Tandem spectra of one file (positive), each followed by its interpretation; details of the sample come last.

{"id": "S1", "prec_mz": 416.2854, "charge_state": "1+", "mzs": [70.065, 85.029, 86.096, 89.060, 90.063, 133.086, 134.090, 177.112, 200.990, 371.228, 372.231], "intensities": [5, 12, 9, 100, 4, 64, 5, 18, 7, 30, 5], "ann": ["", "C4H5O2+", "", "C4H9O2+", "", "C6H13O3+", "", "C8H17O4+", "", "C16H35O9+", ""]}
Ion C18H42NO9+, likely [M+NH4]+ of C18H38O9; structure open. Likely class: Organooxygen compounds. (p = 0.82). It comes off at 145 s.
Ranked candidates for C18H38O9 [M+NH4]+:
- 3,6,9,12,15,18,21,24-octaoxahexacosan-1-ol, CCOCCOCCOCCOCCOCCOCCOCCOCCO: 0.41
- something else: 0.59

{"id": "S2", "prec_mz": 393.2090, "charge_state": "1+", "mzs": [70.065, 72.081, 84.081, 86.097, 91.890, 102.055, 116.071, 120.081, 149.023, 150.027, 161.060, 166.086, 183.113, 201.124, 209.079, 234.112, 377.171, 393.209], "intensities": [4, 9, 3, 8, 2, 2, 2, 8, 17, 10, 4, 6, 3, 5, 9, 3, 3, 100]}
Fragments with one fitting formula: 166.086 C9H12NO2+, 120.081 C8H10N+, 116.071 C5H10NO2+, 102.055 C4H8NO2+, 86.097 C5H12N+, 84.081 C5H10N+, 72.081 C4H10N+, 70.065 C4H8N+. Often a marker: 120.081 (phenylalanine immonium), 86.097 (leucine or isoleucine immonium), 84.081 (lysine or pipecolate immonium); isomers are possible. It comes off at 145 s.

{"id": "S3", "prec_mz": 377.1454, "charge_state": "1+", "mzs": [57.034, 69.034, 70.065, 99.044, 116.071, 120.081, 144.066, 146.081, 172.061, 172.087, 214.071, 243.088, 244.091, 271.129, 313.140, 317.134, 341.134, 377.146], "intensities": [10, 15, 7, 11, 16, 6, 30, 6, 15, 8, 18, 100, 12, 12, 8, 6, 7, 89], "ann": ["C3H5O+", "C4H5O+", "C4H8N+", "C5H7O2+", "C5H10NO2+", "C8H10N+", "C6H10NO3+", "C6H12NO3+", "C7H10NO4+", "C10H10N3+", "C9H12NO5+", "C12H11N4O2+", "", "", "", "", "", "C17H21N4O6+ precursor"]}
[M+H]+ of C17H20N4O6; best candidate, uncertain: Riboflavin, Cc1cc2nc3c(=O)[nH]c(=O)nc-3n(CC(O)C(O)C(O)CO)c2cc1C. Likely class: Pteridines and derivatives. (p = 0.66). It comes off at 147 s.
Ranked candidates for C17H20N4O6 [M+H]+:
- Riboflavin, Cc1cc2nc3c(=O)[nH]c(=O)nc-3n(CC(O)C(O)C(O)CO)c2cc1C: 0.66
- Cc1cccc2c1nc1c(=O)n(C)c(=O)nc-1n2CC(O)C(O)C(O)CO: 0.09
- Cc1cc2nc(-c3nnco3)c(=O)n(CC(O)C(O)C(O)CO)c2cc1C: 0.09
- Cc1cc2nc3[nH]c(=O)n(CC(O)C(O)C(O)CO)c(=O)c3nc2cc1C: 0.07
- something else: 0.09

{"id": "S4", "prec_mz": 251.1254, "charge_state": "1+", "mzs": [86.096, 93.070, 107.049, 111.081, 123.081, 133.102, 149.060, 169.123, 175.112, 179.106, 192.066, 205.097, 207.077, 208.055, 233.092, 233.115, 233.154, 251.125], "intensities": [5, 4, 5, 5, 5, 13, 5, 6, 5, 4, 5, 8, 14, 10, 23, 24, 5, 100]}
Neutral losses: H2O to 233.115. Fragments with one fitting formula: 123.081 C8H11O+, 111.081 C7H11O+, 93.070 C7H9+, 86.096 C5H12N+. Often a marker: 86.096 (leucine or isoleucine immonium); isomers are possible. It comes off at 147 s.

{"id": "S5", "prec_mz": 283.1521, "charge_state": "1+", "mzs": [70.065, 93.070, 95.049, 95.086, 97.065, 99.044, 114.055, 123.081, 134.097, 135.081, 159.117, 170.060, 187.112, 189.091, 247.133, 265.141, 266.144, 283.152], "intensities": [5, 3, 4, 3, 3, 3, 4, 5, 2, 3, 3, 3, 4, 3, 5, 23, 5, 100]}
Neutral losses: H2O to 265.141. Fragments with one fitting formula: 159.117 C12H15+, 134.097 C9H12N+, 99.044 C5H7O2+, 97.065 C6H9O+, 95.086 C7H11+, 95.049 C6H7O+, 93.070 C7H9+, 70.065 C4H8N+. Often a marker: 70.065 (proline immonium); isomers are possible. It comes off at 147 s.

{"id": "S6", "prec_mz": 432.2803, "charge_state": "1+", "mzs": [87.044, 89.060, 90.063, 133.086, 134.089, 177.112, 415.254], "intensities": [6, 100, 5, 62, 4, 13, 8], "ann": ["C4H7O2+", "C4H9O2+ (*CCOCCO)", "", "C6H13O3+ (*CCOCCOCCO)", "", "C8H17O4+ (*CCOCCOCCOCCO)", "C18H39O10+"]}
Likely Nonaethylene glycol, OCCOCCOCCOCCOCCOCCOCCOCCOCCO (C18H38O10, [M+NH4]+). Likely class: Organooxygen compounds. (p = 0.88). It comes off at 149 s.
Ranked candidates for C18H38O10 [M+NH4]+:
- Nonaethylene glycol, OCCOCCOCCOCCOCCOCCOCCOCCOCCO: 0.88
- something else: 0.12

{"id": "S7", "prec_mz": 460.3115, "charge_state": "1+", "mzs": [87.044, 89.060, 133.086, 134.090, 177.112, 415.254, 460.312], "intensities": [6, 100, 74, 5, 18, 17, 4], "ann": ["C4H7O2+", "C4H9O2+", "C6H13O3+", "", "C8H17O4+", "C18H39O10+", "C20H46NO10+ precursor"]}
[M+NH4]+ of C20H42O10; best candidate, uncertain: PEG-10EO, CCOCCOCCOCCOCCOCCOCCOCCOCCOCCO. Likely class: Organooxygen compounds. (p = 0.55). It comes off at 151 s.
Ranked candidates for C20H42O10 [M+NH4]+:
- PEG-10EO, CCOCCOCCOCCOCCOCCOCCOCCOCCOCCO: 0.55
- something else: 0.45

{"id": "S8", "prec_mz": 437.2354, "charge_state": "1+", "mzs": [89.060, 133.065, 139.039, 151.039, 163.039, 181.050, 205.050, 247.060, 265.071, 271.096, 283.081, 289.108, 325.108, 437.236], "intensities": [1, 22, 2, 2, 2, 2, 4, 2, 1, 5, 1, 1, 1, 100], "ann": ["C4H9O2+ (*CCOCCO)", "C9H9O+", "C7H7O3+", "C8H7O3+", "C9H7O3+", "C9H9O4+", "", "", "", "", "", "", "", "C18H38NaO10+ precursor"]}
Likely Nonaethylene glycol, OCCOCCOCCOCCOCCOCCOCCOCCOCCO (C18H38O10, [M+Na]+). Likely class: Organooxygen compounds. Another ion of the same compound would help confirm this. (p = 0.82). It comes off at 151 s.

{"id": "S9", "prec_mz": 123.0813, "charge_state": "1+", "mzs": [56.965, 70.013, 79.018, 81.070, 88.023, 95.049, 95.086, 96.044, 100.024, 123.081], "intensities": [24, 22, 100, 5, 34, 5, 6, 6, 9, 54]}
Fragments with one fitting formula: 95.086 C7H11+, 79.018 C5H3O+. It comes off at 152 s.

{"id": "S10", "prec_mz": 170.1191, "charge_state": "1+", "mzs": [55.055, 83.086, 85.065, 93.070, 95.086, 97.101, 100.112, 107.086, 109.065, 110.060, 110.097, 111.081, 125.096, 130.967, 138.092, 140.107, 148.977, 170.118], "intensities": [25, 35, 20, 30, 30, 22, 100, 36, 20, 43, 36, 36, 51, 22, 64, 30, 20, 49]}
Fragments with one fitting formula: 140.107 C8H14NO+, 138.092 C8H12NO+, 125.096 C8H13O+, 111.081 C7H11O+, 110.097 C7H12N+, 110.060 C6H8NO+, 109.065 C7H9O+, 107.086 C8H11+, 100.112 C6H14N+, 97.101 C7H13+, 95.086 C7H11+, 93.070 C7H9+, 85.065 C5H9O+, 83.086 C6H11+, 55.055 C4H7+. It comes off at 152 s.

{"id": "S11", "prec_mz": 323.1969, "charge_state": "1+", "mzs": [71.086, 84.081, 86.096, 96.044, 126.092, 130.087, 142.050, 163.087, 166.159, 181.097, 182.101, 228.160, 323.197], "intensities": [5, 29, 6, 10, 4, 33, 6, 11, 5, 100, 5, 4, 78], "ann": ["C5H11+", "C5H10N+", "C5H12N+", "C5H6NO+", "C7H12NO+", "C6H12NO2+", "C6H8NO3+", "C9H11N2O+", "C11H20N+", "C9H13N2O2+", "", "C12H22NO3+", "C17H27N2O4+ precursor"]}
Tentative composition C17H27N2O4+. This spectrum alone may not be enough to confirm it. (p = 0.56). It comes off at 152 s.

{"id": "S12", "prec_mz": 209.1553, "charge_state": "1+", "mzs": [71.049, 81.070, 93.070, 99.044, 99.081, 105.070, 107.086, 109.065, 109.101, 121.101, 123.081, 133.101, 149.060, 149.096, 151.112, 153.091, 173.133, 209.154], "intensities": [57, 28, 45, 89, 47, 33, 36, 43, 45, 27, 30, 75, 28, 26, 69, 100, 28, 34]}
Fragments with one fitting formula: 153.091 C9H13O2+, 151.112 C10H15O+, 149.096 C10H13O+, 133.101 C10H13+, 123.081 C8H11O+, 121.101 C9H13+, 109.101 C8H13+, 109.065 C7H9O+, 107.086 C8H11+, 105.070 C8H9+, 99.081 C6H11O+, 99.044 C5H7O2+, 93.070 C7H9+, 81.070 C6H9+, 71.049 C4H7O+. It comes off at 152 s.

{"id": "S13", "prec_mz": 439.1599, "charge_state": "1+", "mzs": [133.065, 134.068, 139.039, 151.039, 163.039, 181.050, 205.050, 247.060, 265.071, 271.097, 283.081, 283.097, 289.106, 301.107, 325.107, 439.159], "intensities": [100, 11, 9, 16, 11, 11, 19, 10, 5, 25, 6, 7, 11, 4, 5, 5], "ann": ["C9H9O+", "", "C7H7O3+", "C8H7O3+", "C9H7O3+", "C9H9O4+", "C11H9O4+", "C13H11O5+", "C13H13O6+", "C16H15O4+", "C13H15O7+", "", "C16H17O5+", "C17H17O5+", "C19H17O5+", "C21H27O10+ precursor"]}
Ion C21H27O10+, likely [M+H]+ of C21H26O10; structure open. (p = 0.89). It comes off at 153 s.
Ranked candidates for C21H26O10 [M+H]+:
- OCC1OC(c2c(O)cc(O)c(CC(O)Cc3cccc(O)c3)c2O)C(O)C(O)C1O (in silico): 0.15
- something else: 0.85

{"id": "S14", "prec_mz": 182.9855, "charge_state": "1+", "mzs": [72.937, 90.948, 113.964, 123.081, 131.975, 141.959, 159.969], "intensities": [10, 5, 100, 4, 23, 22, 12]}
Reads as inorganic or metal-containing ion. (p = 0.80). It comes off at 154 s.

{"id": "S15", "prec_mz": 360.1918, "charge_state": "1+", "mzs": [70.065, 86.097, 116.071, 120.081, 132.102, 141.103, 156.102, 183.113, 200.140, 201.124, 202.127, 213.124, 214.127, 215.139, 217.134, 229.119, 245.128, 360.192], "intensities": [100, 44, 17, 37, 11, 9, 7, 6, 9, 95, 9, 47, 6, 7, 36, 11, 22, 5], "ann": ["C4H8N+", "C5H12N+", "C5H10NO2+", "C8H10N+", "C6H14NO2+", "C7H13N2O+", "C8H14NO2+", "C9H15N2O2+", "C9H18N3O2+", "C9H17N2O3+", "", "C10H17N2O3+", "", "C10H19N2O3+", "C13H17N2O+", "C10H17N2O4+", "C14H17N2O2+", "C19H26N3O4+ precursor"]}
[M+H]+ of C19H25N3O4; probably Phe-Pro-Pro, NC(Cc1ccccc1)C(=O)N1CCCC1C(=O)N1CCCC1C(=O)O or a near isomer. Likely class: Polypeptides. (p = 0.71). It comes off at 154 s.
Ranked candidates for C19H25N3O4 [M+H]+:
- Phe-Pro-Pro, NC(Cc1ccccc1)C(=O)N1CCCC1C(=O)N1CCCC1C(=O)O: 0.71
- something else: 0.29

{"id": "S16", "prec_mz": 504.3379, "charge_state": "1+", "mzs": [87.044, 89.060, 90.063, 133.086, 134.090, 177.112, 459.280], "intensities": [8, 100, 5, 70, 4, 17, 6], "ann": ["C4H7O2+", "C4H9O2+", "", "C6H13O3+", "", "C8H17O4+", "C20H43O11+"]}
[M+NH4]+ of C22H46O11; best candidate, uncertain: CCOCCOCCOCCOCCOCCOCCOCCOCCOCCOCCO. (p = 0.64). It comes off at 155 s.
Ranked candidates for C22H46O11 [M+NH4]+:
- CCOCCOCCOCCOCCOCCOCCOCCOCCOCCOCCO: 0.64
- OCCOCCOCCOCCOCCCCOCCOCCOCCOCCOCCO: 0.03
- something else: 0.33

{"id": "S17", "prec_mz": 287.1138, "charge_state": "1+", "mzs": [95.086, 107.049, 167.070, 172.087, 173.108, 174.077, 189.103, 198.103, 200.083, 216.077, 216.113, 243.088, 244.092, 244.108, 269.104, 269.175, 270.088, 287.114], "intensities": [1, 1, 2, 7, 8, 1, 2, 2, 2, 4, 2, 22, 3, 9, 2, 2, 1, 100], "ann": ["C7H11+", "C7H7O+", "C9H11O3+", "C10H10N3+", "C11H13N2+", "", "C11H13N2O+", "C12H12N3+", "C11H10N3O+", "C11H10N3O2+", "C12H14N3O+", "C12H11N4O2+", "", "C13H14N3O2+", "C14H13N4O2+", "", "C14H12N3O3+", "C14H15N4O3+ precursor"]}
Likely 10-(2-hydroxyethyl)-7,8-dimethylbenzo[g]pteridine-2,4-dione, Cc1cc2nc3c(=O)[nH]c(=O)nc-3n(CCO)c2cc1C (C14H14N4O3, [M+H]+). (p = 0.71). It comes off at 156 s.
Ranked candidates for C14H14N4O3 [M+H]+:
- 10-(2-hydroxyethyl)-7,8-dimethylbenzo[g]pteridine-2,4-dione, Cc1cc2nc3c(=O)[nH]c(=O)nc-3n(CCO)c2cc1C: 0.71
- something else: 0.29

{"id": "S18", "prec_mz": 360.2133, "charge_state": "1+", "mzs": [70.065, 86.097, 116.071, 120.081, 132.102, 141.103, 156.102, 183.113, 200.140, 201.124, 202.128, 213.123, 217.134, 229.118], "intensities": [15, 48, 4, 7, 8, 7, 7, 10, 6, 100, 12, 6, 4, 16], "ann": ["C4H8N+", "C5H12N+", "C5H10NO2+", "C8H10N+", "C6H14NO2+", "C7H13N2O+", "C8H14NO2+", "C9H15N2O2+", "C9H18N3O2+", "C9H17N2O3+", "", "C10H17N2O3+", "C13H17N2O+", "C10H17N2O4+"]}
[M+H]+ of C16H29N3O6; a weak lead is Asp-Leu-Ile, CCC(C)C(NC(=O)C(CC(C)C)NC(=O)C(N)CC(=O)O)C(=O)O or something close to it. (p = 0.51). It comes off at 157 s.
Ranked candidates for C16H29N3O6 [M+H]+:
- Asp-Ile-Ile, CCC(C)C(NC(=O)C(NC(=O)C(N)CC(=O)O)C(C)CC)C(=O)O: 0.11
- Asp-Leu-Ile, CCC(C)C(NC(=O)C(CC(C)C)NC(=O)C(N)CC(=O)O)C(=O)O: 0.08
- Asp-Leu-Leu, CC(C)CC(NC(=O)C(CC(C)C)NC(=O)C(N)CC(=O)O)C(=O)O: 0.07
- Asp-Ile-Leu, CCC(C)C(NC(=O)C(N)CC(=O)O)C(=O)NC(CC(C)C)C(=O)O: 0.07
- something else: 0.67

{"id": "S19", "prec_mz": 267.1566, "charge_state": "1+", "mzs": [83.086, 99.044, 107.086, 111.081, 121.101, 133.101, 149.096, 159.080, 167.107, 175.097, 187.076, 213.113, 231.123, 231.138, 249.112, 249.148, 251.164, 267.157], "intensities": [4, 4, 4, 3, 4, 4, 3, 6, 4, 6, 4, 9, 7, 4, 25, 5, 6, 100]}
Tentative composition C13H24NaO4+. This scan alone may not settle the call. It comes off at 158 s.

{"id": "S20", "prec_mz": 193.1228, "charge_state": "1+", "mzs": [81.070, 89.060, 91.054, 93.070, 105.070, 107.086, 119.086, 131.086, 133.101, 134.105, 135.117, 141.971, 142.979, 147.117, 170.973, 175.096, 175.112, 193.123], "intensities": [9, 13, 9, 9, 16, 15, 9, 9, 100, 11, 9, 12, 10, 22, 18, 11, 10, 18], "ann": ["C6H9+", "", "C7H7+", "C7H9+", "C8H9+", "C8H11+", "C9H11+", "C10H11+", "C10H13+", "", "C10H15+", "", "", "C11H15+", "", "", "C12H15O+", "C12H17O2+ precursor"]}
Ion C12H17O2+, likely [M+H]+ of C12H16O2; structure open. (p = 0.78). It comes off at 159 s.

{"id": "S21", "prec_mz": 325.1757, "charge_state": "1+", "mzs": [83.086, 89.060, 126.092, 136.076, 164.071, 165.074, 182.082, 183.085], "intensities": [6, 4, 16, 12, 100, 12, 63, 8], "ann": ["C6H11+", "C4H9O2+", "C7H12NO+", "C8H10NO+", "C9H10NO2+", "", "C9H12NO3+", ""]}
Ion C16H25N2O5+, likely [M+H]+ of C16H24N2O5; structure open. This scan alone may not settle the call. (p = 0.70). It comes off at 162 s.

{"id": "S22", "prec_mz": 547.3336, "charge_state": "1+", "mzs": [87.044, 89.060, 90.063, 103.039, 133.086, 177.112], "intensities": [11, 100, 4, 4, 49, 9], "ann": ["C4H7O2+", "C4H9O2+ (*CCOCCO)", "", "C4H7O3+", "C6H13O3+ (*CCOCCOCCO)", "C8H17O4+ (*CCOCCOCCOCCO)"]}
Likely dodecaethylene glycol, OCCOCCOCCOCCOCCOCCOCCOCCOCCOCCOCCOCCO (C24H50O13, [M+H]+). (p = 0.84). It comes off at 163 s.
Ranked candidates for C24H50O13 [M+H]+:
- dodecaethylene glycol, OCCOCCOCCOCCOCCOCCOCCOCCOCCOCCOCCOCCO: 0.84
- something else: 0.16

{"id": "S23", "prec_mz": 569.3141, "charge_state": "1+", "mzs": [70.065, 87.044, 89.060, 90.063, 91.064, 91.066, 91.887, 91.890, 133.086, 134.090, 135.090, 177.112, 178.116, 179.117, 219.102, 551.345, 569.315], "intensities": [1, 2, 10, 4, 3, 1, 1, 1, 4, 2, 2, 1, 1, 1, 2, 1, 100], "ann": ["", "C4H7O2+", "C4H9O2+", "", "", "", "", "", "C6H13O3+", "", "", "C8H17O4+", "", "", "C13H15O3+", "", "C24H50NaO13+ precursor"]}
[M+Na]+ of C24H50O13; best candidate, uncertain: dodecaethylene glycol, OCCOCCOCCOCCOCCOCCOCCOCCOCCOCCOCCOCCO. Another ion of the same compound would help confirm this. (p = 0.53). It comes off at 164 s.

{"id": "S24", "prec_mz": 592.3903, "charge_state": "1+", "mzs": [87.044, 89.060, 90.063, 133.086, 177.112], "intensities": [11, 100, 5, 57, 12], "ann": ["C4H7O2+", "C4H9O2+", "", "C6H13O3+", "C8H17O4+"]}
Ion C26H58NO13+, likely [M+NH4]+ of C26H54O13; structure open. (p = 0.77). It comes off at 164 s.
Ranked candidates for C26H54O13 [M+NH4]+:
- CCOCCOCCOCCOCCOCCOCCOCCOCCOCCOCCOCCOCCO: 0.43
- OCCOCCOCCOCCOCCOCCCCOCCOCCOCCOCCOCCOCCO: 0.05
- something else: 0.52

{"id": "S25", "prec_mz": 635.3846, "charge_state": "1+", "mzs": [87.044, 89.060, 90.063, 103.039, 133.086, 177.112], "intensities": [17, 100, 4, 9, 49, 8], "ann": ["C4H7O2+", "C4H9O2+ (*CCOCCO)", "", "C4H7O3+", "C6H13O3+ (*CCOCCOCCO)", "C8H17O4+ (*CCOCCOCCOCCO)"]}
Likely HO-PEG14-OH, OCCOCCOCCOCCOCCOCCOCCOCCOCCOCCOCCOCCOCCOCCO (C28H58O15, [M+H]+). Likely class: Organooxygen compounds. (p = 0.83). It comes off at 171 s.
Ranked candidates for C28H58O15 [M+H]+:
- HO-PEG14-OH, OCCOCCOCCOCCOCCOCCOCCOCCOCCOCCOCCOCCOCCOCCO: 0.83
- something else: 0.17
